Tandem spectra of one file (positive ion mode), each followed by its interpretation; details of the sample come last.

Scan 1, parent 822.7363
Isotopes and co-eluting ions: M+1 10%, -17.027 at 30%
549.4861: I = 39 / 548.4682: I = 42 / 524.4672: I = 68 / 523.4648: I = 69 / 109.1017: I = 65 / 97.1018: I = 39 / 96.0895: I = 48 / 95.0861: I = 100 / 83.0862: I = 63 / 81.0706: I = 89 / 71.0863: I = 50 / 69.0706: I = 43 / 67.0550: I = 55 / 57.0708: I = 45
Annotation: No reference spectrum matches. No formula scored well. Low-mass fragments fit 109.1017 C8H13+, 97.1018 C7H13+, 95.0861 C7H11+, 83.0862 C6H11+, 81.0706 C6H9+, 71.0863 C5H11+, 69.0706 C5H9+, 67.0550 C5H7+. Observed at 18.7 min. Collision energy 27.5.

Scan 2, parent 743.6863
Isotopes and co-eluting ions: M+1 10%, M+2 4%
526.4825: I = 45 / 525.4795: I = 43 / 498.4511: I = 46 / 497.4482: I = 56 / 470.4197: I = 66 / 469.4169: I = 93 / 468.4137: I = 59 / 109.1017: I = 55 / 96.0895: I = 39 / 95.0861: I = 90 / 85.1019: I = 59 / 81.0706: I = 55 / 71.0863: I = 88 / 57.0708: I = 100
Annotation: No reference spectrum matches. No formula scored well. Low-mass fragments fit 109.1017 C8H13+, 95.0861 C7H11+, 85.1019 C6H13+, 81.0706 C6H9+, 71.0863 C5H11+. Observed at 18.7 min. Collision energy 27.5.

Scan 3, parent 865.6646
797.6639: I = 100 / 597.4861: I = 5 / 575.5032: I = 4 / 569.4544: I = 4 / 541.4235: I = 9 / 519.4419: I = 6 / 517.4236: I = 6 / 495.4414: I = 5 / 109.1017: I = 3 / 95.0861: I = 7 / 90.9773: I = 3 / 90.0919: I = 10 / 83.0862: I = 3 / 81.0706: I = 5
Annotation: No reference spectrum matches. No formula scored well. Low-mass fragments fit 95.0861 C7H11+, 90.0919 C4H12NO+, 81.0706 C6H9+. Observed at 18.6 min. Collision energy 27.5.

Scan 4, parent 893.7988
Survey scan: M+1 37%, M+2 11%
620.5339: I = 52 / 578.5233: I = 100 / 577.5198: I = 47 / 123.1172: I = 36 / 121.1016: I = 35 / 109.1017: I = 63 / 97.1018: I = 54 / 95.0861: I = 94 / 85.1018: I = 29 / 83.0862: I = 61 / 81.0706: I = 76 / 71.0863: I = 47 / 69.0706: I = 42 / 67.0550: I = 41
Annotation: The ion is C55H106NO7+. The selected precursor is its M+1 isotope peak. Observed at 18.6 min. Collision energy 27.5.

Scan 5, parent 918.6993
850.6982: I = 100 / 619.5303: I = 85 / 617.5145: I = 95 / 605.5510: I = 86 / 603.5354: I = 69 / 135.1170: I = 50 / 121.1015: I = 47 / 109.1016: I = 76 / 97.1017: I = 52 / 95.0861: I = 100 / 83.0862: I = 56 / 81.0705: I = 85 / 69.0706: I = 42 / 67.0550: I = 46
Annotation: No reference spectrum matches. No formula scored well. Low-mass fragments fit 109.1016 C8H13+, 97.1017 C7H13+, 95.0861 C7H11+, 83.0862 C6H11+, 81.0705 C6H9+, 69.0706 C5H9+, 67.0550 C5H7+. The spectrum may be mixed. Observed at 18.7 min. Collision energy 27.5.

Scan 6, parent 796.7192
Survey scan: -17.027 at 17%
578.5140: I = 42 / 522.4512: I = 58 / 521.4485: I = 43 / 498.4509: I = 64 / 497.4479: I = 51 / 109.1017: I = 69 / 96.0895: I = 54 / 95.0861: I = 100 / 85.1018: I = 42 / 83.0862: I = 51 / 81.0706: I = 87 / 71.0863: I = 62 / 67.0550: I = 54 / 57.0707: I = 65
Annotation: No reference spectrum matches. No formula scored well. Low-mass fragments fit 109.1017 C8H13+, 95.0861 C7H11+, 85.1018 C6H13+, 83.0862 C6H11+, 81.0706 C6H9+, 71.0863 C5H11+, 67.0550 C5H7+, 57.0707 C4H9+. Observed at 18.6 min. Collision energy 27.5.

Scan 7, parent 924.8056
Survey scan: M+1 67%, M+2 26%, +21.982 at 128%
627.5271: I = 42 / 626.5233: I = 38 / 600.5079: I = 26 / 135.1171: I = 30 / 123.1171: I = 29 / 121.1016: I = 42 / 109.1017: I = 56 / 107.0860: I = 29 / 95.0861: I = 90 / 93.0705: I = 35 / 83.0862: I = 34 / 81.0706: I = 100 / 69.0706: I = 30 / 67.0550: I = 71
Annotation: Tentative composition C59H106NO6+. A better scan would help confirm this. Observed at 18.7 min. Collision energy 27.5.
Annotated peaks: m/z 627.5271 C40H69NO4+• | m/z 109.1017 C8H13+ | m/z 107.0860 C8H11+ | m/z 95.0861 C7H11+ | m/z 93.0705 C7H9+ | m/z 83.0862 C6H11+ | m/z 81.0706 C6H9+ | m/z 69.0706 C5H9+ | m/z 67.0550 C5H7+

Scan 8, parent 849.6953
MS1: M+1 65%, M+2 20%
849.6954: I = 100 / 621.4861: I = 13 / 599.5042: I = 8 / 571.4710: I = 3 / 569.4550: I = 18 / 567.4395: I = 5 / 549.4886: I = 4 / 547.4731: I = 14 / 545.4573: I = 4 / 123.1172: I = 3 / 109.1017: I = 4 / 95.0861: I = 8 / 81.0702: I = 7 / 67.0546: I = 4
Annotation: Tentative composition C53H94NaO6+. Observed at 18.7 min. Collision energy 27.5.
Annotated peaks: m/z 849.6954 precursor | m/z 621.4861 C39H66NaO4+ | m/z 571.4710 C35H64NaO4+ | m/z 569.4550 C35H62NaO4+ | m/z 567.4395 C35H60NaO4+ | m/z 109.1017 C8H13+ | m/z 95.0861 C7H11+ | m/z 81.0702 C6H9+ | m/z 67.0546 C5H7+

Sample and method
Source: Homo sapiens
Mass spectrometer: Thermo Q Exactive Orbitrap
Study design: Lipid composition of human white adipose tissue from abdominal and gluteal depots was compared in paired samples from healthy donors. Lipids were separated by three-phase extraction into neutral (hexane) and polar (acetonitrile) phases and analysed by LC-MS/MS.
Sample: clinical group: healthy; material: adipose tissue; extract: hexane phase (neutral lipids); sample source: Abdominal WAT; chromatography: Reversed phase; Thermo Accucore C18 (150 x 2.1mm,2.6um)
Dataset: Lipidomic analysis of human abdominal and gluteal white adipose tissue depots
